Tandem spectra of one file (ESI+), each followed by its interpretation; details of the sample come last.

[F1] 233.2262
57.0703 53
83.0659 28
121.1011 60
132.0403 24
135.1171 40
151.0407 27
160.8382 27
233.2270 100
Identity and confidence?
Tentative composition C17H29+. RT 416 s.
Peak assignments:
  233.2270 = precursor
  135.1171 = C10H15+ loss of C7H14
  121.1011 = C9H13+ loss of C8H16
  57.0703 = C4H9+ loss of C13H20

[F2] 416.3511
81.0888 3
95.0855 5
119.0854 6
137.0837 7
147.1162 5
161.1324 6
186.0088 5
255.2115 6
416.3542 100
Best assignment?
Likely Tomatidine, CC1CCC2(NC1)OC1CC3C4CCC5CC(O)CCC5(C)C4CCC3(C)C1C2C (C27H45NO2, [M+H]+). Class: Steroids and steroid derivatives. RT 324 s.
Chance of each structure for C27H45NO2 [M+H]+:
  Tomatidine, CC1CCC2(NC1)OC1CC3C4CCC5CC(O)CCC5(C)C4CCC3(C)C1C2C (75%)
  Jurubidine, CC1CCC2(OC1)OC1CC3C4CCC5CC(N)CCC5(C)C4CCC3(C)C1C2C (10%)
  CC1=C(CCC(C)CN)OC2CC3C4CCC5CC(O)CCC5(C)C4CCC3(C)C12 (5%)
  not listed (10%)
Peak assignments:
  416.3542 = precursor
  255.2115 = C19H27+ loss of C8H19NO2
  161.1324 = C12H17+
  147.1162 = C11H15+
  137.0837 = C8H11NO+•
  119.0854 = C9H11+
  95.0855 = C7H11+

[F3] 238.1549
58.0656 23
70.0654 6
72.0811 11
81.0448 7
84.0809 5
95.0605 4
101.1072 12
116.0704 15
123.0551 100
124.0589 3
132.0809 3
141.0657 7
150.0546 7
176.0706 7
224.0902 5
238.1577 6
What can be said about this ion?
Tentative composition C12H20N3O2+. A better scan would help confirm this. RT 24 s.
Peak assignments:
  150.0546 = C8H8NO2+ loss of C4H12N2
  141.0657 = C6H9N2O2+ loss of C6H11N
  123.0551 = C6H7N2O+ loss of C6H13NO
  116.0704 = C5H10NO2+ loss of C7H10N2
  101.1072 = C5H13N2+ loss of C7H7NO2
  95.0605 = C5H7N2+ loss of C7H13NO2
  84.0809 = C5H10N+ loss of C7H10N2O2
  81.0448 = C4H5N2+ loss of C8H15NO2
  72.0811 = C4H10N+ loss of C8H10N2O2
  70.0654 = C4H8N+ loss of C8H12N2O2
  58.0656 = C3H8N+ loss of C9H12N2O2

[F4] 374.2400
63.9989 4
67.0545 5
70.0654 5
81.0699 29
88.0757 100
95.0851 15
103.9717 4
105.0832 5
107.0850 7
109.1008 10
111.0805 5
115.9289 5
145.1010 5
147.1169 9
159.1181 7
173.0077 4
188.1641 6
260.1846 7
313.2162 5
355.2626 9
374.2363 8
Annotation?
Fragments with one fitting formula: 147.1169 C11H15+, 111.0805 C7H11O+, 109.1008 C8H13+, 107.0850 C8H11+, 95.0851 C7H11+, 88.0757 C4H10NO+, 81.0699 C6H9+, 67.0545 C5H7+. RT 239 s.

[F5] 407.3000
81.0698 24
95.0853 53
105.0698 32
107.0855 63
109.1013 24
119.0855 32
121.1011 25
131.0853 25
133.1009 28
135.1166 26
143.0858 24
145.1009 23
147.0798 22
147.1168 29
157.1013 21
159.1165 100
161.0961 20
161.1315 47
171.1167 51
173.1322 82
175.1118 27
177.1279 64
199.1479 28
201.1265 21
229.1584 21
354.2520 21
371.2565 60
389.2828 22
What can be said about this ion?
Formula candidates: C21H43O7+ (88% of fragment height). Top candidate: [M+H]+ of C21H42O7. Under C21H43O7+: main product ions: 201.1265 C14H17O+, 199.1479 C15H19+, 177.1279 C12H17O+, 175.1118 C12H15O+, 173.1322 C13H17+, 171.1167 C13H15+, 161.1315 C12H17+, 161.0961 C11H13O+, 159.1165 C12H15+, 157.1013 C12H13+, 147.1168 C11H15+, 147.0798 C10H11O+, 145.1009 C11H13+, 143.0858 C11H11+, 135.1166 C10H15+, 133.1009 C10H13+, 131.0853 C10H11+, 121.1011 C9H13+, 119.0855 C9H11+, 109.1013 C8H13+, 107.0855 C8H11+, 105.0698 C8H9+, 95.0853 C7H11+, 81.0698 C6H9+. RT 252 s.

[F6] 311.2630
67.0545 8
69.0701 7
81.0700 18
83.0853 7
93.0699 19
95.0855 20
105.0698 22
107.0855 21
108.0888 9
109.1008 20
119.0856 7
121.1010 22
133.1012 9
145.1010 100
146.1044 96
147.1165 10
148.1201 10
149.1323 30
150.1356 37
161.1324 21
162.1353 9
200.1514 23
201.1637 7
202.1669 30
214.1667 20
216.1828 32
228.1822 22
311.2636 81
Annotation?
Fragments with one fitting formula: 109.1008 C8H13+, 107.0855 C8H11+, 105.0698 C8H9+, 95.0855 C7H11+, 93.0699 C7H9+, 83.0853 C6H11+, 81.0700 C6H9+, 69.0701 C5H9+, 67.0545 C5H7+. RT 328 s.

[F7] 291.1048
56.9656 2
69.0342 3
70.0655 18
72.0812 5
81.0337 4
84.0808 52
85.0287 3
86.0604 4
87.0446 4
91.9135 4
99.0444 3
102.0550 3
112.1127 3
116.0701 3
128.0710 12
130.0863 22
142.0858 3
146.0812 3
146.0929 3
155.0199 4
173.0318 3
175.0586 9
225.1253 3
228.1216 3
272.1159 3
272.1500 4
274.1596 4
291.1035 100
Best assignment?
Fragments with one fitting formula: 142.0858 C7H12NO2+, 130.0863 C6H12NO2+, 128.0710 C6H10NO2+, 116.0701 C5H10NO2+, 102.0550 C4H8NO2+, 99.0444 C5H7O2+, 87.0446 C4H7O2+, 86.0604 C4H8NO+, 85.0287 C4H5O2+, 84.0808 C5H10N+, 81.0337 C5H5O+, 72.0812 C4H10N+, 70.0655 C4H8N+. RT 19 s.

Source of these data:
Sample origin: Mus musculus
Mass spectrometer: Q Exactive
Preparation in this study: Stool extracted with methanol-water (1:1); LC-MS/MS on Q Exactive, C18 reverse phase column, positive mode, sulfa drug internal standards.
Latitude and longitude as deposited: 42.06 N, 87.67 W
Time: surgery
Extract: methanol-water (1:1)
Material: stool
Sleep: sleep deprivation
Strain: C57BL/6N
Treatment: MV
Method: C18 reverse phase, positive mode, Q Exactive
Study: ONR Primary - Stool
Tags: sleep, GNPS, ONR, Stool, Metabolomics
Accession: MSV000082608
